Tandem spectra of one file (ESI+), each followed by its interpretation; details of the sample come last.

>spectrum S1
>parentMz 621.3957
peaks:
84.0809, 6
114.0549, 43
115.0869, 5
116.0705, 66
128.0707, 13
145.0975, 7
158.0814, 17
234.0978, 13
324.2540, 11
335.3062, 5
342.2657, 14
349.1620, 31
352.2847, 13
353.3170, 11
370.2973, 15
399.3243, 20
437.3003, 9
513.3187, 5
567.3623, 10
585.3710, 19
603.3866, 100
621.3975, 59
Precursor loses 3 H2O to 567.3623. Small ions: 158.0814 C7H12NO3+, 145.0975 C6H13N2O2+, 128.0707 C6H10NO2+, 116.0705 C5H10NO2+, 115.0869 C5H11N2O+, 114.0549 C5H8NO2+, 84.0809 C5H10N+. tR 522 s.

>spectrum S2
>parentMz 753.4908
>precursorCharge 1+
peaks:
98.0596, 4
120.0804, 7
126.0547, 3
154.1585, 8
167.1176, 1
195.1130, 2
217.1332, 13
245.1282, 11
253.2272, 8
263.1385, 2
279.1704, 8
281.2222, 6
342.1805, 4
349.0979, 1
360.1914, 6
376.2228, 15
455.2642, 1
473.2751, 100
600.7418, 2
Small ions: 154.1585 C10H20N+, 120.0804 C8H10N+. tR 519 s.

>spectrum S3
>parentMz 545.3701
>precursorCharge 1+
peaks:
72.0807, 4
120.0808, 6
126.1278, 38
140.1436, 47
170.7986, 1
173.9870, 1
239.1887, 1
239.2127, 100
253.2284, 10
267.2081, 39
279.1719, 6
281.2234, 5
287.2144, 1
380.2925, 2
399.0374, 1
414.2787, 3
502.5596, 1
Small ions: 140.1436 C9H18N+, 126.1278 C8H16N+, 120.0808 C8H10N+. tR 516 s.

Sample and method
Organism or sample type: Burkholderia
MS platform: Orbitrap ID-X
Study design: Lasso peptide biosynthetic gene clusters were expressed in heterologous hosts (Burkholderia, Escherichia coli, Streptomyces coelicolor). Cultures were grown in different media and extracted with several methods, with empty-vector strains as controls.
Method: Orbitrap ID-X LC-MS/MS
Medium: M20
Extract: butanol
Project: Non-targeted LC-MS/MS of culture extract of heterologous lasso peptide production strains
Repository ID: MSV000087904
